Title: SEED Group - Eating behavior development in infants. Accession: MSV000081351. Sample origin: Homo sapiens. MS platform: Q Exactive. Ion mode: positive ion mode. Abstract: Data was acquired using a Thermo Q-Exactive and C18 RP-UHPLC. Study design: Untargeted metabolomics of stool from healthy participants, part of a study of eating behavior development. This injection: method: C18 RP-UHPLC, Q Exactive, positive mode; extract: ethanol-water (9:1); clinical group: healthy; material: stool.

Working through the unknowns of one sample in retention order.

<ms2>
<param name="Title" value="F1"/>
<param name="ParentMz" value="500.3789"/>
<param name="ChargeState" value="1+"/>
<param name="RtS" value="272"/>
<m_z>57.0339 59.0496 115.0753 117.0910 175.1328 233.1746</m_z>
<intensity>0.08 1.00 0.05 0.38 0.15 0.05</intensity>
<assignment>"C3H5O+" "C3H7O+" "C6H11O2+" "C6H13O2+" "C9H19O3+" "C12H25O4+"</assignment>
</ms2>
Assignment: Likely PPG (8), CC(O)COC(C)COC(C)COC(C)COC(C)COC(C)COC(C)COC(C)CO (C24H50O9, [M+NH4]+). Class: Organooxygen compounds. Confidence 0.72.
Chance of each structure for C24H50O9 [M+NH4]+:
- PPG (8), CC(O)COC(C)COC(C)COC(C)COC(C)COC(C)COC(C)COC(C)CO 0.72
- CC(O)COC(C)COC(C)COC(C)COCC(C)OCC(C)OCC(C)OCC(C)O 0.06
- none of these 0.22

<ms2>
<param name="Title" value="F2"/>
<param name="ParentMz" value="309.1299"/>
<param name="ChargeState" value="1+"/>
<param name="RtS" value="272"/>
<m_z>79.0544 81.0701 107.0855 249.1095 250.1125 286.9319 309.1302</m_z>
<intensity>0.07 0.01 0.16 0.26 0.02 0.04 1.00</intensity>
<assignment>"C6H7+" "C6H9+" "C8H11+" "C12H18NaO4+ (loss of C2H4O2)" "" "" "precursor"</assignment>
</ms2>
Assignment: Tentative composition C14H22NaO6+. Confidence 0.56.

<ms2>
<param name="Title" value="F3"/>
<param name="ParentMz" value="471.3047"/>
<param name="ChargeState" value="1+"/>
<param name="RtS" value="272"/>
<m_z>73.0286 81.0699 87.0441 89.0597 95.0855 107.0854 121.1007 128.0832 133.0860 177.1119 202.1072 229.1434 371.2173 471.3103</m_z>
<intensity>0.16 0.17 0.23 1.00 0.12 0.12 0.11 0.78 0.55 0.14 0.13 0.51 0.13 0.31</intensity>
<assignment>"C3H5O2+" "C6H9+" "C4H7O2+" "" "C7H11+" "C8H11+" "C9H13+" "" "" "" "C9H16NO4+" "C12H21O4+" "C18H31N2O6+ (loss of C6H12O)" "precursor"</assignment>
</ms2>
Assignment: Tentative composition C24H43N2O7+. This scan alone may not settle the call. Confidence 0.67.
